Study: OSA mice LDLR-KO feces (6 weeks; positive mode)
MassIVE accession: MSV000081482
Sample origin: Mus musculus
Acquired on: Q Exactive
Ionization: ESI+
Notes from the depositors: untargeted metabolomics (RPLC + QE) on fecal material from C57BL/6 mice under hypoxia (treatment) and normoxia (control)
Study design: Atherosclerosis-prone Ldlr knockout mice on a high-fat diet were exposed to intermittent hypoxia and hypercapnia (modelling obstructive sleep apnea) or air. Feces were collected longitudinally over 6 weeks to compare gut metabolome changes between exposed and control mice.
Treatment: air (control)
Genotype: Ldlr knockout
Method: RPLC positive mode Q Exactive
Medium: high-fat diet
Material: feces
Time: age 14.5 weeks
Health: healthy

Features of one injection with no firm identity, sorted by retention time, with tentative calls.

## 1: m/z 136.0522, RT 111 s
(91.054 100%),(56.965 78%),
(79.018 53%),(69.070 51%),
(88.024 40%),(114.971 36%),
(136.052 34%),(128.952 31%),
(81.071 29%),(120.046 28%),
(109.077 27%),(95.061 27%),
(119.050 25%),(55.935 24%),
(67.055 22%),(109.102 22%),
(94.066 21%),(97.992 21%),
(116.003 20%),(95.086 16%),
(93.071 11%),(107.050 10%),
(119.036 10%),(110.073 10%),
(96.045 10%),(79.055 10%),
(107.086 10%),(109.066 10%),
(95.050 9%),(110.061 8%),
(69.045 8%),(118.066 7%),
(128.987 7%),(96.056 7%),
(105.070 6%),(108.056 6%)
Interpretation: Fragments with one fitting formula: 107.050 C7H7O+, 95.050 C6H7O+, 91.054 C7H7+, 81.071 C6H9+, 79.055 C6H7+, 79.018 C5H3O+, 69.070 C5H9+, 69.045 C3H5N2+, 67.055 C5H7+. Possible markers: 91.054 (benzyl or tropylium). No confident formula. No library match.

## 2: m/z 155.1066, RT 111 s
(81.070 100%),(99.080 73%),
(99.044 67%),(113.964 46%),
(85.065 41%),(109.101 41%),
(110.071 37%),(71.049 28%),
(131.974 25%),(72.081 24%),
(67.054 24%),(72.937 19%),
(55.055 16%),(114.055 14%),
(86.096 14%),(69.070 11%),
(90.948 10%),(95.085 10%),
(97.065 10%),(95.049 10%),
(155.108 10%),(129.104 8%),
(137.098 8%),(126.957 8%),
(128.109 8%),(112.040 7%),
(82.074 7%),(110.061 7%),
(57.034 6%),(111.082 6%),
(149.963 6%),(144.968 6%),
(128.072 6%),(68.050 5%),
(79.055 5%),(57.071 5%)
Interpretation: Precursor loses CH2O2 to 109.101, C4H8 to 99.044, C2H4O2 to 95.085. Fragments with one fitting formula: 110.061 C6H8NO+, 109.101 C8H13+, 95.085 C7H11+, 86.096 C5H12N+, 81.070 C6H9+, 79.055 C6H7+, 71.049 C4H7O+, 69.070 C5H9+, 67.054 C5H7+, 57.034 C3H5O+, 55.055 C4H7+. No confident formula. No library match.

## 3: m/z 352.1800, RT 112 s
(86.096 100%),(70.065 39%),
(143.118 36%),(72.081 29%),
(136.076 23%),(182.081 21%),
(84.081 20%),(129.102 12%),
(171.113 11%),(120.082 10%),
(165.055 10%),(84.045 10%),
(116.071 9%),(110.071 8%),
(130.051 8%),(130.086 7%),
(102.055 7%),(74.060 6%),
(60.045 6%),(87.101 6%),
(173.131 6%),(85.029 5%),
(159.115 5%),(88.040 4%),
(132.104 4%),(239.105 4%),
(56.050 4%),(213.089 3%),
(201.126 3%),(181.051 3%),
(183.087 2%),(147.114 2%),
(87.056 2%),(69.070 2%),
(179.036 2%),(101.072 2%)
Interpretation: Fragments with one fitting formula: 116.071 C5H10NO2+, 102.055 C4H8NO2+, 86.096 C5H12N+, 84.081 C5H10N+, 84.045 C4H6NO+, 74.060 C3H8NO+, 72.081 C4H10N+, 70.065 C4H8N+, 60.045 C2H6NO+. Possible markers: 86.096 (leucine or isoleucine immonium), 84.081 (lysine or pipecolate immonium), 70.065 (proline immonium). No confident formula. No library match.

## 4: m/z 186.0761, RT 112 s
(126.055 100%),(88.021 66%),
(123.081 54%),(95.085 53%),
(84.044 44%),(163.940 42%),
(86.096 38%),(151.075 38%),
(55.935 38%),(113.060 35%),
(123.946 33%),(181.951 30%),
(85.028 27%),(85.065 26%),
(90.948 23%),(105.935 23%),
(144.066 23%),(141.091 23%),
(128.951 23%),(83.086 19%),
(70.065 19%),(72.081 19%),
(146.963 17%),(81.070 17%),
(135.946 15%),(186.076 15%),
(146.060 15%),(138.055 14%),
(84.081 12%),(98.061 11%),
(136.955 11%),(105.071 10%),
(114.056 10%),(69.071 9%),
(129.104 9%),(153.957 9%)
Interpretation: Ion formula C8H12NO4+; adduct and structure open.

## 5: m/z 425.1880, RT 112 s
(86.096 100%) [C5H12N+],(70.065 59%) [C4H8N+],
(341.149 52%) [C19H21N2O4+ (loss of CH8O4)],(389.171 49%) [C20H25N2O6+ (loss of 2 H2O)],
(72.081 43%) [C4H10N+],(120.081 41%) [C8H10N+],
(116.071 32%) [C5H10NO2+],(264.127 19%) [C17H16N2O+•],
(136.076 19%) [C8H10NO+],(84.082 18%) [C5H10N+],
(215.142 18%) [C15H19O+],(110.071 18%),
(84.045 17%) [C4H6NO+],(390.173 15%),
(342.153 14%),(198.092 13%) [C13H12NO+],
(243.134 13%) [C11H19N2O4+],(102.055 12%) [C4H8NO2+],
(263.143 12%) [C19H19O+],(130.088 11%),
(74.061 10%) [C3H8NO+],(129.104 10%),
(407.191 9%),(147.115 9%),
(126.057 8%),(182.084 8%),
(244.100 8%),(132.104 8%),
(127.052 6%),(56.050 6%) [C3H6N+],
(87.056 6%) [C3H7N2O+],(87.100 6%),
(132.082 4%),(69.071 4%),
(213.126 4%),(85.029 4%)
Interpretation: Ion C20H29N2O8+, likely [M+H]+ of C20H28N2O8; structure open. Estimated probability 0.87.
Candidates for C20H28N2O8 [M+H]+, with the chance of each: O=C(CNC(Cc1ccccc1)C(=O)N1CCCC1C(=O)O)C(O)C(O)C(O)CO (in silico): 0.12 | O=C(O)C1CCCN1C(=O)C(Cc1ccccc1)NCC1(O)OC(CO)C(O)C1O (in silico): 0.04 | something else: 0.84

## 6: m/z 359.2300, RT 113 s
(86.096 100%) [C5H12N+],(72.081 20%) [C4H10N+],
(242.150 18%) [C11H20N3O3+],(118.086 16%) [C5H12NO2+],
(131.118 14%) [C6H15N2O+],(228.134 13%) [C10H18N3O3+],
(215.139 10%) [C10H19N2O3+],(197.129 9%) [C10H17N2O2+],
(225.123 9%) [C11H17N2O3+],(70.065 9%) [C4H8N+],
(229.118 8%) [C10H17N2O4+],(183.113 7%) [C9H15N2O2+],
(116.071 7%) [C5H10NO2+],(84.044 6%) [C4H6NO+],
(87.100 6%),(216.123 4%) [C10H18NO4+],
(246.144 4%) [C10H20N3O4+],(84.081 4%) [C5H10N+],
(102.055 4%),(243.132 4%),
(132.102 3%),(129.066 3%),
(208.097 3%),(129.102 3%),
(69.070 2%),(243.155 2%),
(201.123 2%),(120.081 2%),
(185.164 2%),(110.071 2%),
(231.170 2%),(359.228 2%) [C16H31N4O5+ precursor],
(130.086 2%),(74.060 1%),
(214.156 1%),(56.050 1%)
Interpretation: Tentatively Ile-Gln-Val, CCC(C)C(N)C(=O)NC(CCC(N)=O)C(=O)NC(C(=O)O)C(C)C or a related isomer (C16H30N4O5, [M+H]+). Estimated probability 0.52.
Candidates for C16H30N4O5 [M+H]+, with the chance of each: Ile-Gln-Val, CCC(C)C(N)C(=O)NC(CCC(N)=O)C(=O)NC(C(=O)O)C(C)C: 0.38 | Leu-Gln-Val, CC(C)CC(N)C(=O)NC(CCC(N)=O)C(=O)NC(C(=O)O)C(C)C: 0.11 | something else: 0.51

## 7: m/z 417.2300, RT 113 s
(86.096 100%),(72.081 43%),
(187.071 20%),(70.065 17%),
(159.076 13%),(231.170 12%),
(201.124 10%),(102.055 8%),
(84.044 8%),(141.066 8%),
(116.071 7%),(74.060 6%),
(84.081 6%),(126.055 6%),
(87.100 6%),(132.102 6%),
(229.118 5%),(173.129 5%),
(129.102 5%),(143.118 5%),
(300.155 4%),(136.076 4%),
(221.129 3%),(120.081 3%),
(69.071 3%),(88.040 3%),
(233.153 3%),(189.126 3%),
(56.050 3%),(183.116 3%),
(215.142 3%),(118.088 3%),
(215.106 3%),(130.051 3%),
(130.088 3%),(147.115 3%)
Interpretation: Fragments with one fitting formula: 159.076 C6H11N2O3+, 141.066 C6H9N2O2+, 126.055 C6H8NO2+, 116.071 C5H10NO2+, 102.055 C4H8NO2+, 86.096 C5H12N+, 84.081 C5H10N+, 84.044 C4H6NO+, 74.060 C3H8NO+, 72.081 C4H10N+, 70.065 C4H8N+. Possible markers: 86.096 (leucine or isoleucine immonium), 70.065 (proline immonium). No confident formula. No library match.

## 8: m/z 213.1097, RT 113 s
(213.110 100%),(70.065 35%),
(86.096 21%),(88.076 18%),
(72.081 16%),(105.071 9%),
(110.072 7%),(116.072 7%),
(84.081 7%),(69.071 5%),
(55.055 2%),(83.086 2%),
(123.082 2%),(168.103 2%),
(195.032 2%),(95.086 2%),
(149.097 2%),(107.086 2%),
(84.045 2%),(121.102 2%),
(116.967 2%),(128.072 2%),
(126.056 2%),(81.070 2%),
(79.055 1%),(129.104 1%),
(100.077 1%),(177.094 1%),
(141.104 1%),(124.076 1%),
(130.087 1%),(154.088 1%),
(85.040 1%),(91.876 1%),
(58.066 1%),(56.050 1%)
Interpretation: Fragments with one fitting formula: 88.076 C4H10NO+, 83.086 C6H11+, 72.081 C4H10N+, 70.065 C4H8N+, 69.071 C5H9+, 55.055 C4H7+. Possible markers: 70.065 (proline immonium). No confident formula. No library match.

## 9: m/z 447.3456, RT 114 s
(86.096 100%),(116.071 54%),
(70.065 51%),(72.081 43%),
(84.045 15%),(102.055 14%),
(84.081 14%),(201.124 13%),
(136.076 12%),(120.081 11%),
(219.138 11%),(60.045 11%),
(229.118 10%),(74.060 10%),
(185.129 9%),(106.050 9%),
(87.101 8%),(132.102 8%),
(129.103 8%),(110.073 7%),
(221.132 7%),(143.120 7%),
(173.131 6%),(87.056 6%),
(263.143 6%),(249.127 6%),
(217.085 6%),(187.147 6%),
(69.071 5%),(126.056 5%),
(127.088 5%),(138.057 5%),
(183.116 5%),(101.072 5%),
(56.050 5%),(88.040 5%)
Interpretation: Fragments with one fitting formula: 136.076 C8H10NO+, 132.102 C6H14NO2+, 129.103 C6H13N2O+, 120.081 C8H10N+, 116.071 C5H10NO2+, 106.050 C3H8NO3+, 102.055 C4H8NO2+, 101.072 C4H9N2O+, 88.040 C3H6NO2+, 87.056 C3H7N2O+, 86.096 C5H12N+, 84.081 C5H10N+, 84.045 C4H6NO+, 74.060 C3H8NO+, 72.081 C4H10N+, 70.065 C4H8N+, 69.071 C5H9+, 60.045 C2H6NO+, 56.050 C3H6N+. Possible markers: 86.096 (leucine or isoleucine immonium), 84.045 (glutamate or glutamine fragment), 70.065 (proline immonium). No confident formula. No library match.

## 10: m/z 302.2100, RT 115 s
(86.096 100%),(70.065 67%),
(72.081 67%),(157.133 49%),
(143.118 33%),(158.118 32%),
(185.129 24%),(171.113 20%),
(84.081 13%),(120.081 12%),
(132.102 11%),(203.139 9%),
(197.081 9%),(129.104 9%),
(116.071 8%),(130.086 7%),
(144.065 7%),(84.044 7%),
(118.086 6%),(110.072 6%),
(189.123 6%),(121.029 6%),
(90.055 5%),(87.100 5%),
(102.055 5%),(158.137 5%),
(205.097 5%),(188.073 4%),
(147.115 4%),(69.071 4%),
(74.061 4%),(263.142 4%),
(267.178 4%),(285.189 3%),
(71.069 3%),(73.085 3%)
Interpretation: Fragments with one fitting formula: 120.081 C8H10N+, 118.086 C5H12NO2+, 116.071 C5H10NO2+, 90.055 C3H8NO2+, 86.096 C5H12N+, 84.081 C5H10N+, 84.044 C4H6NO+, 72.081 C4H10N+, 70.065 C4H8N+. Possible markers: 86.096 (leucine or isoleucine immonium), 70.065 (proline immonium). No confident formula. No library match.

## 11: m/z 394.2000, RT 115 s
(86.096 100%) [C5H12N+],(70.065 56%) [C4H8N+],
(120.081 50%) [C8H10N+],(187.144 43%) [C9H19N2O2+],
(233.165 22%) [C14H21N2O+],(72.081 21%) [C4H10N+],
(341.149 19%) [C19H21N2O4+ (loss of 2 H2O + NH3)],(215.142 19%) [C15H19O+],
(116.071 18%) [C5H10NO2+],(234.112 16%) [C13H16NO3+],
(359.160 14%) [C19H23N2O5+ (loss of H2O + NH3)],(198.091 11%) [C13H12NO+],
(74.060 11%) [C3H8NO+],(136.076 11%) [C8H10NO+],
(84.044 10%) [C4H6NO+],(230.113 9%) [C9H16N3O4+],
(281.117 9%) [C18H17O3+],(84.081 9%) [C5H10N+],
(182.084 9%),(142.125 8%),
(186.094 8%),(110.073 7%),
(102.055 7%) [C4H8NO2+],(129.102 7%) [C6H13N2O+],
(152.057 7%),(283.128 7%) [C13H19N2O5+],
(216.102 6%) [C13H14NO2+],(261.160 6%) [C15H21N2O2+],
(133.061 6%) [C4H9N2O3+],(217.082 6%) [C8H13N2O5+],
(101.071 6%) [C4H9N2O+],(189.088 6%) [C7H13N2O4+],
(121.086 5%),(60.045 5%) [C2H6NO+],
(130.088 4%),(329.154 4%)
Interpretation: Ion C19H28N3O6+, likely [M+H]+ of C19H27N3O6; structure open. Estimated probability 0.86.
Candidates for C19H27N3O6 [M+H]+, with the chance of each: Ile-Phe-Asp, CCC(C)C(N)C(=O)NC(Cc1ccccc1)C(=O)NC(CC(=O)O)C(=O)O: 0.24 | Leu-Phe-Asp, CC(C)CC(N)C(=O)NC(Cc1ccccc1)C(=O)NC(CC(=O)O)C(=O)O: 0.05 | something else: 0.71

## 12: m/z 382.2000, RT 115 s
(86.096 100%) [C5H12N+],(173.128 90%) [C8H17N2O2+],
(70.065 63%) [C4H8N+],(110.071 45%) [C5H8N3+],
(72.081 34%) [C4H10N+],(120.081 30%) [C8H10N+],
(136.076 29%) [C8H10NO+],(84.081 22%) [C5H10N+],
(201.124 21%) [C9H17N2O3+],(182.081 19%) [C9H12NO3+],
(84.044 19%) [C4H6NO+],(265.158 18%) [C11H25N2O3S+],
(223.155 16%) [C10H23O5+],(116.071 16%) [C5H10NO2+],
(229.155 14%) [C11H21N2O3+],(74.060 14%) [C3H8NO+],
(87.055 14%) [C3H7N2O+],(174.133 13%),
(102.055 12%) [C4H8NO2+],(251.153 12%),
(129.102 11%) [C6H13N2O+],(60.045 10%) [C2H6NO+],
(155.081 9%) [C7H11N2O2+],(147.115 8%),
(130.088 7%),(56.050 7%) [C3H6N+],
(127.088 7%),(269.193 6%),
(128.108 6%),(329.180 6%),
(165.056 6%),(287.205 6%),
(283.173 6%),(178.137 6%) [C7H20N3S+],
(164.072 6%),(286.181 6%)
Interpretation: Ion formula probably C15H32N3O6S+. This ion alone may not settle the call. Estimated probability 0.79.

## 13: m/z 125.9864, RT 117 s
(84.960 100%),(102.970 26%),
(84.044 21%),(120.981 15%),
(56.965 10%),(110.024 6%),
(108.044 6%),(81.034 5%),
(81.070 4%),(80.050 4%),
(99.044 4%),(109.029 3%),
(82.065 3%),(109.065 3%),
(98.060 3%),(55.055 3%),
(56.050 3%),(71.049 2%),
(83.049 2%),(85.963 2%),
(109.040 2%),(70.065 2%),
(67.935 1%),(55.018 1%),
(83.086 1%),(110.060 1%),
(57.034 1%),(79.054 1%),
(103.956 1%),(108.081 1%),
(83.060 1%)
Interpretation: Probably not a sample metabolite as such: calcium adduct ion, CaC3H4NO2+. Estimated probability 0.65.

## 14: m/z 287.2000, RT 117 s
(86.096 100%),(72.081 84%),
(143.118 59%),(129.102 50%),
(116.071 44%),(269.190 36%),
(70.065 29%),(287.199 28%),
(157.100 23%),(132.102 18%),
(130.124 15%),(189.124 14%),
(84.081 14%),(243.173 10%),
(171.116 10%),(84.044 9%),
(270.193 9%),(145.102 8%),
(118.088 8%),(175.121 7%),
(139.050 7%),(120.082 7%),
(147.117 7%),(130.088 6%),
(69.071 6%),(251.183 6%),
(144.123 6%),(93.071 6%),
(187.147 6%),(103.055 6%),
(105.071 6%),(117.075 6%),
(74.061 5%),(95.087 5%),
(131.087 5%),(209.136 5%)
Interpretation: Precursor loses H2O to 269.190. Fragments with one fitting formula: 147.117 C11H15+, 145.102 C11H13+, 95.087 C7H11+, 93.071 C7H9+, 86.096 C5H12N+, 84.081 C5H10N+, 84.044 C4H6NO+, 74.061 C3H8NO+, 72.081 C4H10N+, 70.065 C4H8N+, 69.071 C5H9+. Possible markers: 86.096 (leucine or isoleucine immonium), 70.065 (proline immonium). No confident formula. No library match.

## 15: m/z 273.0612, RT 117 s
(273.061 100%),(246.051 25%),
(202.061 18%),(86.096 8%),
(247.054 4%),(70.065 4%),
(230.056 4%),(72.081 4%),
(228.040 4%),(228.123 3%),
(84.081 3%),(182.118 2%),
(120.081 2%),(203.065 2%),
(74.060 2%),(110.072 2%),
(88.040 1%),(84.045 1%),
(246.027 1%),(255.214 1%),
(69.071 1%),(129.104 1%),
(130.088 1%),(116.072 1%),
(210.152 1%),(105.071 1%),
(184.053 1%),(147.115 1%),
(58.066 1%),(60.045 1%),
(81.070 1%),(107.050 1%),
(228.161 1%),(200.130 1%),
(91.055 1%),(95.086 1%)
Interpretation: Likely metal adduct ion. Estimated probability 0.66.

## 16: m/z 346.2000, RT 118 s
(86.096 100%) [C5H12N+],(72.081 92%) [C4H10N+],
(201.124 63%) [C9H17N2O3+],(70.065 35%) [C4H8N+],
(187.108 30%) [C8H15N2O3+],(267.206 20%),
(215.103 19%) [C9H15N2O4+],(84.081 18%) [C5H10N+],
(229.118 18%) [C10H17N2O4+],(129.102 16%) [C6H13N2O+],
(132.102 15%) [C6H14NO2+],(120.081 14%) [C8H10N+],
(169.100 12%),(204.178 10%),
(247.128 10%) [C10H19N2O5+ (loss of C5H9NO)],(299.165 10%),
(74.060 9%) [C3H8NO+],(136.078 9%),
(329.215 9%),(183.114 8%) [C9H15N2O2+],
(329.180 8%),(202.127 8%),
(116.071 8%) [C5H10NO2+],(130.086 8%) [C6H12NO2+],
(118.086 8%) [C5H12NO2+],(203.122 8%),
(110.071 7%) [C5H8N3+],(88.039 7%) [C3H6NO2+],
(84.045 7%) [C4H6NO+],(311.166 7%),
(87.101 7%),(185.168 7%),
(311.205 7%),(102.056 6%) [C4H8NO2+],
(141.104 6%),(60.045 6%) [C2H6NO+]
Interpretation: Tentatively Leu-Asp-Val, CC(C)CC(N)C(=O)NC(CC(=O)O)C(=O)NC(C(=O)O)C(C)C or a related isomer (C15H27N3O6, [M+H]+). Estimated probability 0.50.
